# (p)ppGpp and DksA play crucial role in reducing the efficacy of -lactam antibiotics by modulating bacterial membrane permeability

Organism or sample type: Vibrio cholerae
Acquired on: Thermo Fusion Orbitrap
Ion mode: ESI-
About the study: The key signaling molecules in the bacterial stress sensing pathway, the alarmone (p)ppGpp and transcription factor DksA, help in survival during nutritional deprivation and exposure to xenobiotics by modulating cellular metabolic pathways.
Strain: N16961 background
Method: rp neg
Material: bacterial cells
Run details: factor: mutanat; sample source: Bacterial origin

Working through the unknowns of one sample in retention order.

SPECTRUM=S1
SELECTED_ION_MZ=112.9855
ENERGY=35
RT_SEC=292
68.9954:100 "CF3- (loss of CO2)"
84.9902:4
END
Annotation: Tentatively Trifluoroacetic acid, O=C(O)C(F)(F)F (C2HF3O2, [M-H]-).
Possible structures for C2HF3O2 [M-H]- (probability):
Trifluoroacetic acid, O=C(O)C(F)(F)F: 51%
not listed: 49%

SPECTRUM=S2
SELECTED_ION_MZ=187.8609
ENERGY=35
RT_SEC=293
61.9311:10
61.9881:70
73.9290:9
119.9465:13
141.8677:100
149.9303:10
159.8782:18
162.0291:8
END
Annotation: Reads as inorganic or metal-containing ion. A better scan would help confirm this.

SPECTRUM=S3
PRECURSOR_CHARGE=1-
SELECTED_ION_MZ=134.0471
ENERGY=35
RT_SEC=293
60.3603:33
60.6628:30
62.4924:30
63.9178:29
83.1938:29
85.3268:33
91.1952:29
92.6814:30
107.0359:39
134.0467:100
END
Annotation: Ion formula probably C5H4N5-. A better scan would help confirm this. Some main peaks are unassigned, so the spectrum may be mixed.

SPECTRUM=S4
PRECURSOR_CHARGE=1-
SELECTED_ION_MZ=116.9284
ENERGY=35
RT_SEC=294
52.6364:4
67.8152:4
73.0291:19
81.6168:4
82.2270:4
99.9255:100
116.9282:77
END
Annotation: Reads as inorganic or metal-containing ion. A better scan would help confirm this.

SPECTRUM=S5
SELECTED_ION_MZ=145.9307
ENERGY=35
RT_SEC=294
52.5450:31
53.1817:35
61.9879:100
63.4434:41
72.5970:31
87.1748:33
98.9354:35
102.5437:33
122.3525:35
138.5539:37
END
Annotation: Reads as inorganic or metal-containing ion. A better scan would help confirm this.

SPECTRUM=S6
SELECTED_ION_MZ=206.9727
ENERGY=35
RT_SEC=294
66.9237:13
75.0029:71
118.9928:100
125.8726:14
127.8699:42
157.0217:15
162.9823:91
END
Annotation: Reads as inorganic or metal-containing ion. A better scan would help confirm this.

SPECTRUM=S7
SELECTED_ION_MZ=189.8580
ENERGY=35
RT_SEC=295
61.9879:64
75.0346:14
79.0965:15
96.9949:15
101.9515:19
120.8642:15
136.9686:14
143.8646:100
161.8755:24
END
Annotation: Reads as inorganic or metal-containing ion.

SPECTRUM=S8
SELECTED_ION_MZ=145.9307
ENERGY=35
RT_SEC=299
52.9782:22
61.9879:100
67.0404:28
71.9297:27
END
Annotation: Reads as inorganic or metal-containing ion.

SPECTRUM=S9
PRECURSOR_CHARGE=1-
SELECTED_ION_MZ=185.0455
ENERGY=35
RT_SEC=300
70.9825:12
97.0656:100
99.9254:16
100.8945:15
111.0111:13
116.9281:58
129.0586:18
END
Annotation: Ion formula probably C8H9O5-. A better scan would help confirm this. Some main peaks are unassigned, so the spectrum may be mixed.

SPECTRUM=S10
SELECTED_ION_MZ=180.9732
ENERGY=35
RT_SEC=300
66.0864:12
92.9194:22
92.9935:59
112.9853:100 "C2F3O2- (loss of CHNaO2)"
132.0784:10
136.9831:37 "C2HF3NaO2- (loss of CO2)"
END
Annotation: Likely Trifluoroacetic acid, O=C(O)C(F)(F)F (C2HF3O2, [M-H+HCOONa]-). This ion alone may not settle the call.

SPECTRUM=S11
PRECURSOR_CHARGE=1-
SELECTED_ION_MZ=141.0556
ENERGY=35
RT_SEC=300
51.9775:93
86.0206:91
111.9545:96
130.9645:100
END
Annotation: Ion formula probably C7H9O3-. A better scan would help confirm this. Some main peaks are unassigned, so the spectrum may be mixed.

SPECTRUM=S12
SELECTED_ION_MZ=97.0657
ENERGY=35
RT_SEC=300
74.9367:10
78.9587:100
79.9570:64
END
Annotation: Ion formula probably C6H9O-. Possibly formed in the source. Some main peaks are unassigned, so the spectrum may be mixed. The spectrum may be mixed.

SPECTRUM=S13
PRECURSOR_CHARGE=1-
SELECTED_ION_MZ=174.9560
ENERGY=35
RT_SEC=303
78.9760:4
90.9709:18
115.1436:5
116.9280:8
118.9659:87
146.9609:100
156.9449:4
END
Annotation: Reads as calcium adduct ion (CaC3H3O6-).

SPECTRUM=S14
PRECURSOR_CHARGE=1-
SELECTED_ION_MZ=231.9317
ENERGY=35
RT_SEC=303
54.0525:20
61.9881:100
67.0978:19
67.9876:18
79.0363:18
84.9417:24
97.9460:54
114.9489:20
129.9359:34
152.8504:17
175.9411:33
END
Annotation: Reads as inorganic or metal-containing ion.

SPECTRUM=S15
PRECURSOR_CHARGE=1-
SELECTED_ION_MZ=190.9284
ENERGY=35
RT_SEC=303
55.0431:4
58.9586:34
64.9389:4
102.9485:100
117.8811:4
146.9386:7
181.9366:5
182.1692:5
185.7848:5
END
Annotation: Reads as inorganic or metal-containing ion.

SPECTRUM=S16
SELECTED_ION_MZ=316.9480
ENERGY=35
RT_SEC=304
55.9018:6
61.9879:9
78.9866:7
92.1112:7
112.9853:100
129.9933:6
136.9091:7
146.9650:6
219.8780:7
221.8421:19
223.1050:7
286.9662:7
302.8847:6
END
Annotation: Reads as inorganic or metal-containing ion.

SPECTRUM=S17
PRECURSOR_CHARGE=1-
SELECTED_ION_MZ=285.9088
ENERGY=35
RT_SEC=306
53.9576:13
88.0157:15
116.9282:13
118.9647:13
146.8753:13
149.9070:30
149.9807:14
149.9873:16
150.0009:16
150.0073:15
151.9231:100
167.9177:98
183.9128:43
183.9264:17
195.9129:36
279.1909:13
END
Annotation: Reads as inorganic or metal-containing ion.

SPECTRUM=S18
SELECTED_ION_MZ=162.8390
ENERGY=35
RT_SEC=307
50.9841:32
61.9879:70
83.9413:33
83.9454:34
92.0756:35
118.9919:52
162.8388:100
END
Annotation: Reads as inorganic or metal-containing ion.

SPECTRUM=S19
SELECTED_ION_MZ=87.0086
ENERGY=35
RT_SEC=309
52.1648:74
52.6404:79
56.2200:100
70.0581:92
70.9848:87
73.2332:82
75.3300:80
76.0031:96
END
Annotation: The ion is C3H3O3-. Possibly formed in the source. Some main peaks are unassigned, so the spectrum may be mixed.

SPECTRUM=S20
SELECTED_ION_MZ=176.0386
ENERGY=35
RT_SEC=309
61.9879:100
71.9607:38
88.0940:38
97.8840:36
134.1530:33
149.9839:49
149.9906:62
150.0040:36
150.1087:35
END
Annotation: The ion is C6H10NO3S-. A better scan would help confirm this. Some main peaks are unassigned, so the spectrum may be mixed.

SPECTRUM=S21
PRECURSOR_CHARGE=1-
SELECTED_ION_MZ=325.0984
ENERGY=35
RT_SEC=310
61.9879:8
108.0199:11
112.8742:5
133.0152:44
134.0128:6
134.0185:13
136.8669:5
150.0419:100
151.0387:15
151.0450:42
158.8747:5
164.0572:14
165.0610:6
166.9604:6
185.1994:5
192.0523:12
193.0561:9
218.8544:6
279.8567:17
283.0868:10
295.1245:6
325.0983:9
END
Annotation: Likely formula C12H15N5O6 ([M-H]-, ion C12H14N5O6-). What was isolated is the M+1 isotope of that ion.

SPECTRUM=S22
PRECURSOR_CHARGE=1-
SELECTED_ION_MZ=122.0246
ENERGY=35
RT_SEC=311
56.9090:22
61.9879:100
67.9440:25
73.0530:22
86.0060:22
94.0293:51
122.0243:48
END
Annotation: The ion is C6H4NO2-. A better scan would help confirm this. Some main peaks are unassigned, so the spectrum may be mixed.
